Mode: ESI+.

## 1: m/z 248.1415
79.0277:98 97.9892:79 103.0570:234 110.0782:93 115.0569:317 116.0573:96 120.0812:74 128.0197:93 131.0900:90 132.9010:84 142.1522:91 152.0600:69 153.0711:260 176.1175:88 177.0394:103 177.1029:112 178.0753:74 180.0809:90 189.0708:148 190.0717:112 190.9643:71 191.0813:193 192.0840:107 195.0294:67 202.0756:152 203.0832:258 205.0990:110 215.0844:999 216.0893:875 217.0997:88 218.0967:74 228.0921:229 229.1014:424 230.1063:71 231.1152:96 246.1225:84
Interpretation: Best ion formula, uncertain: C18H18N+. Much of the strong signal is not assigned to this ion. It comes off at 289 s.

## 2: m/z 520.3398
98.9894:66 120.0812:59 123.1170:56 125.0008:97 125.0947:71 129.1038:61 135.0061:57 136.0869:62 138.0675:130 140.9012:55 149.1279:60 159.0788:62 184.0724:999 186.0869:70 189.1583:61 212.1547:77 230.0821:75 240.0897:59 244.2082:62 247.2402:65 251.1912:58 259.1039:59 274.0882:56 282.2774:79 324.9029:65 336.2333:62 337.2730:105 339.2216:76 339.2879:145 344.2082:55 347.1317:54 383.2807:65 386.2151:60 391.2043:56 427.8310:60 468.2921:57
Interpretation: Best ion formula, uncertain: C26H51NO7P+. This scan alone may not settle the call. It comes off at 325 s.
Peaks:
- 120.0812 C8H10N+
- 123.1170 C9H15+
- 125.0947 C8H13O+
- 159.0788 C11H11O+
- 247.2402 C18H31+
- 282.2774 C18H36NO+
- 337.2730 C21H37O3+
- 339.2879 C21H39O3+

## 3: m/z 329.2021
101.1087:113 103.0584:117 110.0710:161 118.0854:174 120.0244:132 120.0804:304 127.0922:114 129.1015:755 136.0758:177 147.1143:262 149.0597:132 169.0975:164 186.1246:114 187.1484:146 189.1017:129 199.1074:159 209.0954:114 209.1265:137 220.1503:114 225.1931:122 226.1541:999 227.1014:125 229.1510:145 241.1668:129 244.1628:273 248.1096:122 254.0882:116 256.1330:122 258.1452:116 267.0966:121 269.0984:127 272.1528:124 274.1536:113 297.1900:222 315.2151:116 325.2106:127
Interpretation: Low-mass fragments fit 136.0758 C8H10NO+, 120.0804 C8H10N+, 118.0854 C5H12NO2+. Often a marker: 136.0758 (tyrosine immonium), 120.0804 (phenylalanine immonium); isomers are possible. No formula scored well. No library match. It comes off at 174 s.

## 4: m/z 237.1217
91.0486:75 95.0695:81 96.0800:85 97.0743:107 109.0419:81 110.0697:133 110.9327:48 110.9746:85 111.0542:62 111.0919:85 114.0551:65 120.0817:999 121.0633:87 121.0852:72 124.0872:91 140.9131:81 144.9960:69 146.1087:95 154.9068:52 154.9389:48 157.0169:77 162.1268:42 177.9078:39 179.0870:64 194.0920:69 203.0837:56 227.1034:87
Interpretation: C12H17N2O3+; most likely C12H16N2O3 as [M+H]+. No structure assigned. It comes off at 80 s.

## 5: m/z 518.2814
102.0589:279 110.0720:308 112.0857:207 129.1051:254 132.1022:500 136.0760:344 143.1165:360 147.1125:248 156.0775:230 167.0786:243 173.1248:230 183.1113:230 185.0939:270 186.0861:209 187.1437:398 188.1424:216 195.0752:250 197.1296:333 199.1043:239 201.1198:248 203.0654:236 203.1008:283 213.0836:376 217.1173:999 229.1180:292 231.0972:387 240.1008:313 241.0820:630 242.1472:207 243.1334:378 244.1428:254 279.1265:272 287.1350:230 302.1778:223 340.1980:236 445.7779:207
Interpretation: Low-mass fragments fit 136.0760 C8H10NO+, 132.1022 C6H14NO2+. Often a marker: 136.0760 (tyrosine immonium); isomers are possible. No formula scored well. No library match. It comes off at 179 s.

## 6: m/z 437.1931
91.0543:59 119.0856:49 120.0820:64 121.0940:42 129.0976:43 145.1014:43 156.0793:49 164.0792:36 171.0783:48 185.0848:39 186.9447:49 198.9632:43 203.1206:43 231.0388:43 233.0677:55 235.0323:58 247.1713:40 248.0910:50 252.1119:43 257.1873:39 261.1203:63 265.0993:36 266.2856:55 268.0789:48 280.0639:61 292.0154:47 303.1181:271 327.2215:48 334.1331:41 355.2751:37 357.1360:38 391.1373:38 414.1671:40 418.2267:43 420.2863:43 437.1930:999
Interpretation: Low-mass fragments fit 145.1014 C11H13+, 119.0856 C9H11+, 91.0543 C7H7+. Often a marker: 91.0543 (benzyl or tropylium); isomers are possible. No formula scored well. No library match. It comes off at 355 s.

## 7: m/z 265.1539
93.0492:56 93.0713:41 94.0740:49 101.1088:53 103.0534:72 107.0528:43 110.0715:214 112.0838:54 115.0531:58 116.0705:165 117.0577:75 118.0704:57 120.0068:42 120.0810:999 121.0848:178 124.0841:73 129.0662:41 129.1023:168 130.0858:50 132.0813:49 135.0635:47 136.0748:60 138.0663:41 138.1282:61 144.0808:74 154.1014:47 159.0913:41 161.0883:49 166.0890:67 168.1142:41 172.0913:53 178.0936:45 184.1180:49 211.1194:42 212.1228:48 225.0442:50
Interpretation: C14H21N2O3+; most likely C14H20N2O3 as [M+H]+. No structure assigned. Likely class: Carboxylic acids and derivatives. It comes off at 184 s.
Peaks:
- 103.0534 C8H7+
- 115.0531 C9H7+
- 116.0705 C5H10NO2+
- 120.0810 C8H10N+
- 129.0662 C5H9N2O2+
- 129.1023 C6H13N2O+
- 130.0858 C6H12NO2+
- 132.0813 C9H10N+
- 136.0748 C8H10NO+
- 138.1282 C9H16N+
- 144.0808 C10H10N+
- 159.0913 C10H11N2+

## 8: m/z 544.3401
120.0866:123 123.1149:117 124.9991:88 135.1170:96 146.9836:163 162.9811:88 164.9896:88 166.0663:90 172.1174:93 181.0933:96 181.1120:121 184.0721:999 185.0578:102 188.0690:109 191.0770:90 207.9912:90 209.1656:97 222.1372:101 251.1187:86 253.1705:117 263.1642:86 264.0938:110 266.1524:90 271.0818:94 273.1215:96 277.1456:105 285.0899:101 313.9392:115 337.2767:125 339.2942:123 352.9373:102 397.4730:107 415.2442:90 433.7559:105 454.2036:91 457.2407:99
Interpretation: Best ion formula, uncertain: C28H51NO7P+. This scan alone may not settle the call. It comes off at 334 s.
Peaks:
- 124.9991 C2H6O4P+
- 135.1170 C10H15+
- 146.9836 C4H4O4P+
- 188.0690 C11H10NO2+
- 263.1642 C16H23O3+
- 277.1456 C19H19NO+•

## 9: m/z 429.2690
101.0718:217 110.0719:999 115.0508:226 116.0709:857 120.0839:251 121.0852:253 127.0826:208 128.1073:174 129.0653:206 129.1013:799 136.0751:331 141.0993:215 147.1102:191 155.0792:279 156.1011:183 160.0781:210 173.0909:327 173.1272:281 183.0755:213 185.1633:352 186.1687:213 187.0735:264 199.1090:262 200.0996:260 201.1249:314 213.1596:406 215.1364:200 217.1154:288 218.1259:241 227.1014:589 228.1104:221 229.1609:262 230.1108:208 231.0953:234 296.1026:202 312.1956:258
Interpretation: Best ion formula, uncertain: C20H37N4O6+. This spectrum alone may not be enough to confirm it. It comes off at 200 s.
Peaks:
- 115.0508 C4H7N2O2+
- 116.0709 C5H10NO2+
- 121.0852 C5H13O3+
- 128.1073 C7H14NO+
- 129.0653 C5H9N2O2+
- 129.1013 C6H13N2O+
- 136.0751 C8H10NO+
- 156.1011 C8H14NO2+
- 173.0909 C7H13N2O3+
- 173.1272 C8H17N2O2+
- 183.0755 C8H11N2O3+
- 185.1633 C10H21N2O+
- 199.1090 C12H13N3+•
- 201.1249 C12H15N3+•
- 213.1596 C11H21N2O2+
- 227.1014 C10H15N2O4+
- 228.1104 C10H16N2O4+•
- 231.0953 C9H15N2O5+

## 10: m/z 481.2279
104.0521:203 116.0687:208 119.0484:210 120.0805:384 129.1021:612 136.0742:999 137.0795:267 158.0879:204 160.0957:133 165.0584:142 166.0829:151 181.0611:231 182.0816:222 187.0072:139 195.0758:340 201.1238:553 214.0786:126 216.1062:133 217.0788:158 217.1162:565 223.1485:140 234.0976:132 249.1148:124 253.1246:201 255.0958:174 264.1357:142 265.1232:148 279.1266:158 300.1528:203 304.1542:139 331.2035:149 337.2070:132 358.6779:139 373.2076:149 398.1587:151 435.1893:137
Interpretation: Neutral losses: C2H6O to 435.1893. Low-mass fragments fit 120.0805 C8H10N+. Often a marker: 120.0805 (phenylalanine immonium); isomers are possible. No formula scored well. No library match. It comes off at 200 s.

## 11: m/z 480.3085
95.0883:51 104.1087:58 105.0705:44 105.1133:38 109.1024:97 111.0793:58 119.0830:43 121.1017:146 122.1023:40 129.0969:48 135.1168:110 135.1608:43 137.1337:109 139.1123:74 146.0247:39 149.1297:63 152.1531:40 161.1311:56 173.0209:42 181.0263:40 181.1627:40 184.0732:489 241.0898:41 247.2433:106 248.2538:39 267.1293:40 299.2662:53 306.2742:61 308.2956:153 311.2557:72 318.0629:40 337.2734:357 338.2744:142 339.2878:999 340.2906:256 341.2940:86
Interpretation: Best ion formula, uncertain: C23H47NO7P+. Likely class: Glycerophospholipids. It comes off at 369 s.
Peaks:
- 105.0705 C8H9+
- 111.0793 C7H11O+
- 121.1017 C9H13+
- 135.1168 C10H15+
- 139.1123 C9H15O+
- 161.1311 C12H17+
- 173.0209 C3H10O6P+
- 308.2956 C20H38NO+
- 311.2557 C19H35O3+
- 337.2734 C21H37O3+
- 339.2878 C21H39O3+

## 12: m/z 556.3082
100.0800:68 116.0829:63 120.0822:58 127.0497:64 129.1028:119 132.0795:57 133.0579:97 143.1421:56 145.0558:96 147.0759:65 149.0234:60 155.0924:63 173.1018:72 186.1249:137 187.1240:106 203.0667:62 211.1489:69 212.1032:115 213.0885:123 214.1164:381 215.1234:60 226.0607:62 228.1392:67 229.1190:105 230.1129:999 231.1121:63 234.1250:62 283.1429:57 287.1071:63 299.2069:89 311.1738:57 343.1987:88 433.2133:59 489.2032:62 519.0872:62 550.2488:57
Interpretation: Low-mass fragments fit 173.1018 C6H13N4O2+, 129.1028 C6H13N2O+. No formula scored well. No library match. It comes off at 204 s.

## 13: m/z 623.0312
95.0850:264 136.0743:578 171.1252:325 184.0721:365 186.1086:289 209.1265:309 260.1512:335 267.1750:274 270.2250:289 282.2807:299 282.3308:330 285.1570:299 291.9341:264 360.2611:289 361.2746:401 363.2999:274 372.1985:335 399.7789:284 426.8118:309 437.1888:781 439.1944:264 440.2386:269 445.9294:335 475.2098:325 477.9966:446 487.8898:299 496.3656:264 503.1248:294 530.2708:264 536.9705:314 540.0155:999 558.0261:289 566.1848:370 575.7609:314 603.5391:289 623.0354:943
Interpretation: Low-mass fragments fit 95.0850 C7H11+. No formula scored well. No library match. It comes off at 343 s.

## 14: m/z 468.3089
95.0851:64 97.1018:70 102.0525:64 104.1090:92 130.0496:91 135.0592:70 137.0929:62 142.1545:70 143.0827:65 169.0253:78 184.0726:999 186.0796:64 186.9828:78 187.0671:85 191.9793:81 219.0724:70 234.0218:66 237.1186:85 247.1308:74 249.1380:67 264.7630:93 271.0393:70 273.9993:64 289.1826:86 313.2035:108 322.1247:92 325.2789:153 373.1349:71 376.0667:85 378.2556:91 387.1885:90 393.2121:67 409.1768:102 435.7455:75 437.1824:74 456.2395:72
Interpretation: Best ion formula, uncertain: C22H47NO7P+. This scan alone may not settle the call. It comes off at 334 s.
Peaks:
- 95.0851 C7H11+
- 97.1018 C7H13+
- 130.0496 C5H8NO3+
- 169.0253 C4H10O5P+
- 247.1308 C15H19O3+

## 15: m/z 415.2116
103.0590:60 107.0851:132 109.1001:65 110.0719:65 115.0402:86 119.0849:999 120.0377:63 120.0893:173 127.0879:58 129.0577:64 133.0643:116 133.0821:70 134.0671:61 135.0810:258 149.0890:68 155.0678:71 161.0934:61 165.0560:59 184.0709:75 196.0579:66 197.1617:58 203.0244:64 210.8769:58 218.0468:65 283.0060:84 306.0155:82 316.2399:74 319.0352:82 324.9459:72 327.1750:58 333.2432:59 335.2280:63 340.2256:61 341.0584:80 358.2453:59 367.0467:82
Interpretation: Best ion formula, uncertain: C24H31O6+. It comes off at 313 s.
Peaks:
- 107.0851 C8H11+
- 109.1001 C8H13+
- 119.0849 C9H11+
- 133.0643 C9H9O+
- 135.0810 C9H11O+

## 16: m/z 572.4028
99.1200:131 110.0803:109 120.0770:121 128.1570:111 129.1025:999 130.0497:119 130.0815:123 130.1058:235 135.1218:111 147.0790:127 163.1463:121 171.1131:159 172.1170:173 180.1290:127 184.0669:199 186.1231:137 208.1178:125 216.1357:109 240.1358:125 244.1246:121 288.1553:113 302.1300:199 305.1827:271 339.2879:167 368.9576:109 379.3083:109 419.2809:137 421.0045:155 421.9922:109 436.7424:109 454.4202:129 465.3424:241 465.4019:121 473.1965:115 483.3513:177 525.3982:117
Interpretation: Low-mass fragments fit 130.0497 C5H8NO3+, 129.1025 C6H13N2O+. No formula scored well. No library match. It comes off at 341 s.

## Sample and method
Organism: Homo sapiens
MS platform: maXis
Run details: clinical group: cystic fibrosis; treatment: uncultured sputum; material: cystic fibrosis sputum
Study: WinCF pH Experiment Dec 2015
Keywords: Cystic Fibrosis
